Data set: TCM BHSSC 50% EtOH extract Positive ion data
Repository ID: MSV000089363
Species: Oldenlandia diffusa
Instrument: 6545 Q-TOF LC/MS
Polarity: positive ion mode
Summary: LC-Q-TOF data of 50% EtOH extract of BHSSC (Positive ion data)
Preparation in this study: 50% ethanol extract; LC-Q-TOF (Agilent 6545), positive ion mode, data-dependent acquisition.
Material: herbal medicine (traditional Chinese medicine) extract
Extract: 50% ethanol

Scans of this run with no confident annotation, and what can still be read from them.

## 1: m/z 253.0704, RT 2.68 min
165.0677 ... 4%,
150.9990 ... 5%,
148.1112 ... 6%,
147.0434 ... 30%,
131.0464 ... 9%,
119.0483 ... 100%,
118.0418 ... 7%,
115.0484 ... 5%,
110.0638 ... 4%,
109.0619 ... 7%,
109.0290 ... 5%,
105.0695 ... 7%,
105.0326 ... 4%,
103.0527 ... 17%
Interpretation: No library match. Candidate ion formulas, none certain: C12H13O6+, score 0.88. If right, neutral C12H12O6, [M+H]+. If C12H13O6+: main product ions: 147.0434 C9H7O2+, 119.0483 C8H7O+, 105.0695 C8H9+, 105.0326 C7H5O+, 103.0527 C8H7+.

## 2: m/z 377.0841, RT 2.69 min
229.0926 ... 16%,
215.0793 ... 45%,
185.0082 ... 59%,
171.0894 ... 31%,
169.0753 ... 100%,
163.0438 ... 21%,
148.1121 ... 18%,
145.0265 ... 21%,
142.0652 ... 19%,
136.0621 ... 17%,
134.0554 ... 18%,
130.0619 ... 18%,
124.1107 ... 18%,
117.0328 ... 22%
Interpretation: Best ion formula, uncertain: C16H18NaO9+. This ion alone may not settle the call. Much of the strong signal is not assigned to this ion.

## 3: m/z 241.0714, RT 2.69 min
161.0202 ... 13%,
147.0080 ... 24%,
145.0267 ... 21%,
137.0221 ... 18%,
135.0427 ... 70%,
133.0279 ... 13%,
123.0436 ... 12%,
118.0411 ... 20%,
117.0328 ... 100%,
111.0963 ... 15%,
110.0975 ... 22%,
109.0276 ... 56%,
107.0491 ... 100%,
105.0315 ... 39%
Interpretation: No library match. Formula: undetermined. Small ions: 123.0436 C7H7O2+, 109.0276 C6H5O2+, 107.0491 C7H7O+.

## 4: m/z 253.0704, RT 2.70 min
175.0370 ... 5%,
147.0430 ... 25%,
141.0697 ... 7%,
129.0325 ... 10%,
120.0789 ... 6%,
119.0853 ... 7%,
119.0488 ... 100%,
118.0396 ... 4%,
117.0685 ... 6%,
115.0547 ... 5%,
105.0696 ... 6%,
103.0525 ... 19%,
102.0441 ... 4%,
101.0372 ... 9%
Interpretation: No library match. Candidate ion formulas, none certain: C12H13O6+, score 0.80. If right, neutral C12H12O6, [M+H]+. If C12H13O6+: fragments: 147.0430 C9H7O2+, 141.0697 C11H9+, 129.0325 C9H5O+, 119.0853 C9H11+, 119.0488 C8H7O+, 117.0685 C9H9+, 105.0696 C8H9+, 101.0372 C8H5+.

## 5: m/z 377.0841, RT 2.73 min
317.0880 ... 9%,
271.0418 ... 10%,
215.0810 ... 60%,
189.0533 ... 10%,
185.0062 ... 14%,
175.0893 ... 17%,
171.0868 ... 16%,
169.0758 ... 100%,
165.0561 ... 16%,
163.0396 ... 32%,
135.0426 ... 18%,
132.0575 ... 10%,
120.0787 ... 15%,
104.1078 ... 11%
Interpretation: Best ion formula, uncertain: C16H18NaO9+. This ion alone may not settle the call.

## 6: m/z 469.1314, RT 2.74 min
347.0954 ... 100% C14H19O10+,
335.1411 ... 10%,
259.0784 ... 14% C9H16NaO7+,
224.0712 ... 16%,
218.9719 ... 9%,
203.0512 ... 15% C6H12NaO6+,
201.0354 ... 18% C6H10NaO6+,
185.0407 ... 10% C6H10NaO5+,
180.0711 ... 10%,
175.0346 ... 13%,
169.0359 ... 15%,
156.0992 ... 10%,
121.0995 ... 17%,
105.0725 ... 10%
Interpretation: Best ion formula, uncertain: C19H26NaO12+. A better scan would help confirm this.

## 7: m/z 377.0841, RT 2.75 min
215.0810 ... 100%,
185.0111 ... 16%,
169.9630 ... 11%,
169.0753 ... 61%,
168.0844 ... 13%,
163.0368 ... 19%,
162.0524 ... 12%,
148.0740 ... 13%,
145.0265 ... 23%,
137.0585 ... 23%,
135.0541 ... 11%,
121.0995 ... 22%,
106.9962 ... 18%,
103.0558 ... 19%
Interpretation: The ion is C16H18NaO9+. This ion alone may not settle the call.

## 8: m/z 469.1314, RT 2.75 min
347.0938 ... 100% C12H20NaO10+,
273.9866 ... 11%,
259.0770 ... 11% C9H16NaO7+,
224.1093 ... 12%,
203.0506 ... 44% C6H12NaO6+,
184.1367 ... 10%,
169.0400 ... 9%,
163.0359 ... 11% C7H8NaO3+,
157.9680 ... 10%,
147.0424 ... 15% C9H7O2+,
144.0789 ... 11%,
136.0490 ... 12%,
133.0334 ... 9%,
114.9462 ... 14%
Interpretation: Best ion formula, uncertain: C19H26NaO12+. A better scan would help confirm this.

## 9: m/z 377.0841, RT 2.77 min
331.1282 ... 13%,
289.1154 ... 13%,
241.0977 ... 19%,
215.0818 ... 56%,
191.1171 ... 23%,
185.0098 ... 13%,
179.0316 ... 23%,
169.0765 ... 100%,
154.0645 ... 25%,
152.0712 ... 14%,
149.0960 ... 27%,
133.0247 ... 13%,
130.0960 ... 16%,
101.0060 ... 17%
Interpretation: Best ion formula, uncertain: C16H18NaO9+. This ion alone may not settle the call. Much of the strong signal is not assigned to this ion.

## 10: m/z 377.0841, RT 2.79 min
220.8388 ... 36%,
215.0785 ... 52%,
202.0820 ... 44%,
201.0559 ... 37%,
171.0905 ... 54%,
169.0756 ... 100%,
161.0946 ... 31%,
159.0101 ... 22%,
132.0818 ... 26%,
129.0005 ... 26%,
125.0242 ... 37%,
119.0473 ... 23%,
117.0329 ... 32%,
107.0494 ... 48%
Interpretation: Best ion formula, uncertain: C16H18NaO9+. This ion alone may not settle the call. Much of the strong signal is not assigned to this ion.

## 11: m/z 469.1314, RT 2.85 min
425.2714 ... 12%,
347.0939 ... 100% C12H20NaO10+,
340.1163 ... 12%,
306.1397 ... 12%,
304.0667 ... 13%,
265.1267 ... 14% C11H21O7+,
259.0808 ... 21% C11H15O7+,
203.0518 ... 27% C6H12NaO6+,
201.0359 ... 25% C6H10NaO6+,
177.0527 ... 18%,
169.0355 ... 16%,
149.0594 ... 12% C9H9O2+,
115.0540 ... 14% C9H7+,
110.0695 ... 12%
Interpretation: Best ion formula, uncertain: C19H26NaO12+. A better scan would help confirm this.

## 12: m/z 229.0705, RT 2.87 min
153.0582 ... 2%,
151.0383 ... 100% C8H7O3+ (loss of C2H6O3),
132.0455 ... 16%,
125.0226 ... 5% C6H5O3+,
123.0424 ... 19%,
123.0057 ... 9%,
121.0271 ... 7% C7H5O2+,
117.0703 ... 3%,
108.0959 ... 3%,
107.0487 ... 13% C7H7O+,
105.0695 ... 2%,
105.0323 ... 40% C7H5O+,
102.0335 ... 4%,
101.0372 ... 8% C8H5+
Interpretation: Best ion formula, uncertain: C10H13O6+. A better scan would help confirm this.

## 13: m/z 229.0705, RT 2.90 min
226.0654 ... 6%,
184.0623 ... 6%,
153.0670 ... 6%,
151.0390 ... 100% C8H7O3+ (loss of C2H6O3),
143.0350 ... 6%,
136.9317 ... 5%,
133.0287 ... 6% C8H5O2+ (loss of C2H8O4),
130.0662 ... 9%,
123.0444 ... 27% C7H7O2+,
123.0057 ... 10%,
122.0333 ... 7%,
114.0529 ... 8%,
107.0486 ... 33% C7H7O+,
105.0340 ... 36% C7H5O+
Interpretation: Likely formula C10H12O6 ([M+H]+, ion C10H13O6+). A better scan would help confirm this.

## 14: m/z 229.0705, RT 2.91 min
185.1098 ... 4%,
151.0384 ... 100% C8H7O3+ (loss of C2H6O3),
141.0163 ... 3%,
133.0287 ... 4%,
123.0428 ... 24% C7H7O2+,
123.0091 ... 5%,
119.0495 ... 7% C8H7O+,
109.0997 ... 7%,
109.0650 ... 3%,
107.0848 ... 4% C8H11+,
105.0328 ... 34% C7H5O+,
103.0523 ... 8%,
103.0204 ... 3%,
101.0383 ... 8% C8H5+
Interpretation: Likely formula C10H12O6 ([M+H]+, ion C10H13O6+).

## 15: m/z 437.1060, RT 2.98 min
275.0522 ... 100% C12H12NaO6+,
245.0469 ... 7%,
197.0186 ... 20%,
187.0352 ... 36% C9H8NaO3+,
175.0393 ... 29%,
171.0435 ... 10% C11H7O2+,
169.0261 ... 12% C9H6NaO2+,
147.0423 ... 71% C9H7O2+,
145.0144 ... 7%,
131.0490 ... 11% C9H7O+,
130.1061 ... 9%,
121.0650 ... 8% C8H9O+,
119.0468 ... 22% C6H8NaO+,
109.0286 ... 8% C6H5O2+
Interpretation: [M+Na]+ of C18H22O11; a weak lead is asperuloside, CC(=O)OCC1=CC2OC(=O)C3=COC(OC4OC(CO)C(O)C(O)C4O)C1C32 or something close to it.
Candidates for C18H22O11 [M+Na]+, with the chance of each: asperuloside, CC(=O)OCC1=CC2OC(=O)C3=COC(OC4OC(CO)C(O)C(O)C4O)C1C32 41%; not listed 59%

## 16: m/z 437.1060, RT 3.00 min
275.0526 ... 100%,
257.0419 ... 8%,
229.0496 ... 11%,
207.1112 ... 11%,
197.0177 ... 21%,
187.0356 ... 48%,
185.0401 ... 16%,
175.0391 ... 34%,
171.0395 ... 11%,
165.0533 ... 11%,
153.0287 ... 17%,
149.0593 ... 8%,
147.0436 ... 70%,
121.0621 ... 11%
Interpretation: Best ion formula, uncertain: C18H22NaO11+.

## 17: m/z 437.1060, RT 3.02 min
275.0519 ... 100% C12H12NaO6+,
215.0296 ... 4% C10H8NaO4+,
197.0208 ... 30% C10H6NaO3+,
187.0346 ... 19%,
185.0396 ... 17%,
175.0376 ... 33% C10H7O3+,
171.0409 ... 15% C9H8NaO2+,
159.0300 ... 5%,
147.0437 ... 44% C9H7O2+,
131.0491 ... 8% C9H7O+,
127.0373 ... 4%,
119.0476 ... 17% C8H7O+,
115.0525 ... 4%,
110.0711 ... 5%
Interpretation: [M+Na]+ of C18H22O11; a weak lead is asperuloside, CC(=O)OCC1=CC2OC(=O)C3=COC(OC4OC(CO)C(O)C(O)C4O)C1C32 or something close to it.
Candidates for C18H22O11 [M+Na]+, with the chance of each: asperuloside, CC(=O)OCC1=CC2OC(=O)C3=COC(OC4OC(CO)C(O)C(O)C4O)C1C32 42%; not listed 58%

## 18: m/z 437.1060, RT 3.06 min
275.0516 ... 83% C12H12NaO6+,
245.0487 ... 8% C6H13O10+,
197.0216 ... 20%,
187.0364 ... 48% C9H8NaO3+,
185.0421 ... 14% C6H10NaO5+,
175.0379 ... 32% C10H7O3+,
171.0409 ... 21% C9H8NaO2+,
149.0590 ... 21% C9H9O2+,
147.0438 ... 100% C9H7O2+,
139.0238 ... 8% C3H7O6+,
121.0650 ... 13% C8H9O+,
120.0782 ... 9%,
119.0486 ... 48% C8H7O+,
107.0490 ... 8% C7H7O+
Interpretation: [M+Na]+ of C18H22O11; a weak lead is asperuloside, CC(=O)OCC1=CC2OC(=O)C3=COC(OC4OC(CO)C(O)C(O)C4O)C1C32 or something close to it.
Candidates for C18H22O11 [M+Na]+, with the chance of each: asperuloside, CC(=O)OCC1=CC2OC(=O)C3=COC(OC4OC(CO)C(O)C(O)C4O)C1C32 41%; not listed 59%

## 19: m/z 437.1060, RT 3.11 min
275.0513 ... 100% C12H12NaO6+,
247.0553 ... 8%,
229.0455 ... 5% C11H10NaO4+,
215.0320 ... 13% C12H7O4+,
197.0214 ... 20%,
187.0357 ... 42% C9H8NaO3+,
175.0369 ... 22%,
171.0415 ... 13% C9H8NaO2+,
153.0316 ... 10%,
149.0599 ... 8% C9H9O2+,
147.0432 ... 85% C9H7O2+,
131.0467 ... 11% C7H8NaO+,
119.0481 ... 46% C8H7O+,
103.0523 ... 8%
Interpretation: [M+Na]+ of C18H22O11; a weak lead is asperuloside, CC(=O)OCC1=CC2OC(=O)C3=COC(OC4OC(CO)C(O)C(O)C4O)C1C32 or something close to it.
Candidates for C18H22O11 [M+Na]+, with the chance of each: asperuloside, CC(=O)OCC1=CC2OC(=O)C3=COC(OC4OC(CO)C(O)C(O)C4O)C1C32 42%; not listed 58%

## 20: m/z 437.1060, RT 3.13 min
275.0522 ... 100% C12H12NaO6+,
215.0302 ... 4% C10H8NaO4+,
197.0210 ... 21%,
189.0390 ... 4%,
187.0360 ... 41% C9H8NaO3+,
185.0392 ... 5%,
175.0366 ... 26% C8H8NaO3+,
171.0431 ... 8% C11H7O2+,
169.0243 ... 10% C9H6NaO2+,
153.0313 ... 8%,
147.0427 ... 60% C9H7O2+,
146.0662 ... 4%,
119.0486 ... 22% C8H7O+,
101.0234 ... 4% C4H5O3+
Interpretation: [M+Na]+ of C18H22O11; a weak lead is asperuloside, CC(=O)OCC1=CC2OC(=O)C3=COC(OC4OC(CO)C(O)C(O)C4O)C1C32 or something close to it.
Candidates for C18H22O11 [M+Na]+, with the chance of each: asperuloside, CC(=O)OCC1=CC2OC(=O)C3=COC(OC4OC(CO)C(O)C(O)C4O)C1C32 42%; not listed 58%

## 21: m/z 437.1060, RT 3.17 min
275.0521 ... 100% C12H12NaO6+,
205.0306 ... 9% C5H10NaO7+,
197.0206 ... 20% C10H6NaO3+,
187.0348 ... 33% C9H8NaO3+,
180.1017 ... 7%,
175.0377 ... 11% C10H7O3+,
171.0412 ... 14% C9H8NaO2+,
169.0241 ... 12%,
165.0546 ... 6% C9H9O3+,
149.0585 ... 8% C9H9O2+,
147.0441 ... 48% C9H7O2+,
131.0501 ... 11%,
121.0644 ... 13% C8H9O+,
119.0493 ... 41% C8H7O+
Interpretation: [M+Na]+ of C18H22O11; a weak lead is asperuloside, CC(=O)OCC1=CC2OC(=O)C3=COC(OC4OC(CO)C(O)C(O)C4O)C1C32 or something close to it.
Candidates for C18H22O11 [M+Na]+, with the chance of each: asperuloside, CC(=O)OCC1=CC2OC(=O)C3=COC(OC4OC(CO)C(O)C(O)C4O)C1C32 41%; not listed 59%

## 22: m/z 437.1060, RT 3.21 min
275.0531 ... 84% C14H11O6+,
210.0885 ... 12% C11H14O4+•,
204.0664 ... 13%,
197.0203 ... 25% C10H6NaO3+,
187.0370 ... 41%,
185.0311 ... 24%,
171.0268 ... 12%,
154.0781 ... 14%,
153.0325 ... 10%,
149.0593 ... 14% C9H9O2+,
147.0439 ... 100% C9H7O2+,
141.0040 ... 14%,
131.0466 ... 17% C7H8NaO+,
119.0480 ... 25% C8H7O+
Interpretation: [M+Na]+ of C18H22O11; a weak lead is asperuloside, CC(=O)OCC1=CC2OC(=O)C3=COC(OC4OC(CO)C(O)C(O)C4O)C1C32 or something close to it.
Candidates for C18H22O11 [M+Na]+, with the chance of each: asperuloside, CC(=O)OCC1=CC2OC(=O)C3=COC(OC4OC(CO)C(O)C(O)C4O)C1C32 40%; not listed 60%

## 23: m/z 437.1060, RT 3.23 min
399.1982 ... 25%,
275.0517 ... 91% C12H12NaO6+,
245.0511 ... 40%,
194.0782 ... 39%,
191.0701 ... 25% C11H11O3+,
187.0339 ... 33%,
171.0419 ... 26%,
171.0288 ... 29% C7H7O5+,
156.0825 ... 24%,
150.9711 ... 28%,
147.0441 ... 100% C9H7O2+,
121.0650 ... 36% C8H9O+,
120.0782 ... 24%,
119.0479 ... 25% C8H7O+
Interpretation: [M+Na]+ of C18H22O11; a weak lead is asperuloside, CC(=O)OCC1=CC2OC(=O)C3=COC(OC4OC(CO)C(O)C(O)C4O)C1C32 or something close to it. A better scan would help confirm this.
Candidates for C18H22O11 [M+Na]+, with the chance of each: asperuloside, CC(=O)OCC1=CC2OC(=O)C3=COC(OC4OC(CO)C(O)C(O)C4O)C1C32 27%; not listed 73%

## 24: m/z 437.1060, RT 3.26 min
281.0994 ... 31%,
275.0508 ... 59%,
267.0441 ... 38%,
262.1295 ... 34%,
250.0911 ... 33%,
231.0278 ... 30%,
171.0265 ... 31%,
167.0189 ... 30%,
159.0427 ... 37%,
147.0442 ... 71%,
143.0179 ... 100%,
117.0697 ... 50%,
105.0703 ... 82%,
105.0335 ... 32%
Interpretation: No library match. Formula: undetermined. Small ions: 117.0697 C9H9+.

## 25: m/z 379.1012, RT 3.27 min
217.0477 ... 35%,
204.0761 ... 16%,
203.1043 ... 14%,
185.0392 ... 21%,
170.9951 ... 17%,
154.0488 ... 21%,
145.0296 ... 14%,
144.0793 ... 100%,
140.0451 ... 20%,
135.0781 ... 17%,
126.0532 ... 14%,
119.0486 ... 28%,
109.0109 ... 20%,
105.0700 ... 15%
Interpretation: The ion is C18H19O9+. A better scan would help confirm this.

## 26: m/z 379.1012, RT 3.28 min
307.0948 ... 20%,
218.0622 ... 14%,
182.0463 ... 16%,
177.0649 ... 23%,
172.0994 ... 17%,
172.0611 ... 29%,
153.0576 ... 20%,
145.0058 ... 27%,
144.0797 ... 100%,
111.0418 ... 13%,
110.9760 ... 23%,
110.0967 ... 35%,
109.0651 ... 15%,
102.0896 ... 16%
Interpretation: The ion is C18H19O9+. A better scan would help confirm this. Much of the strong signal is not assigned to this ion.

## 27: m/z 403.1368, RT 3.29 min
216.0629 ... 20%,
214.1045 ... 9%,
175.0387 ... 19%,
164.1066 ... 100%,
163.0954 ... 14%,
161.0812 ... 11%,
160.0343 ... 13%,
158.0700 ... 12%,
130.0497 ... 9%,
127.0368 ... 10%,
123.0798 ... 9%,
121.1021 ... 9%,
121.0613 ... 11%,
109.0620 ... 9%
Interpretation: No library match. Formula: undetermined. Small ions: 164.1066 C10H14NO+, 161.0812 C8H9N4+, 158.0700 C9H8N3+, 130.0497 C5H8NO3+, 123.0798 C8H11O+.

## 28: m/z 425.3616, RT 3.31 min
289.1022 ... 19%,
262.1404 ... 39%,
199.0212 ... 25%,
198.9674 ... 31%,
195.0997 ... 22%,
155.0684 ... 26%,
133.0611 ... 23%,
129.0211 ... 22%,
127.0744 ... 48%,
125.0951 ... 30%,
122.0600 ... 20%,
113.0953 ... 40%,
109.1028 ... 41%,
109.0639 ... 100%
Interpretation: [M+H]+ of C26H48O4; best candidate, uncertain: DINCH, CC(C)CCCCCCOC(=O)C1CCCCC1C(=O)OCCCCCCC(C)C. Much of the strong signal is not assigned to this ion.

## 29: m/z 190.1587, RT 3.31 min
190.1568 ... 2% C13H20N+ (precursor),
175.1351 ... 6%,
174.1270 ... 100% C12H16N+ (loss of CH4),
160.1118 ... 5% C11H14N+ (loss of C2H6),
159.1041 ... 12%,
149.1204 ... 2%,
147.1039 ... 18% C10H13N+•,
146.0958 ... 8% C10H12N+ (loss of C3H8),
145.0889 ... 9%,
134.0967 ... 5% C9H12N+ (loss of C4H8),
133.0885 ... 3%,
132.0799 ... 3%,
119.0726 ... 3%,
115.0521 ... 2%
Interpretation: Likely formula C13H19N ([M+H]+, ion C13H20N+).
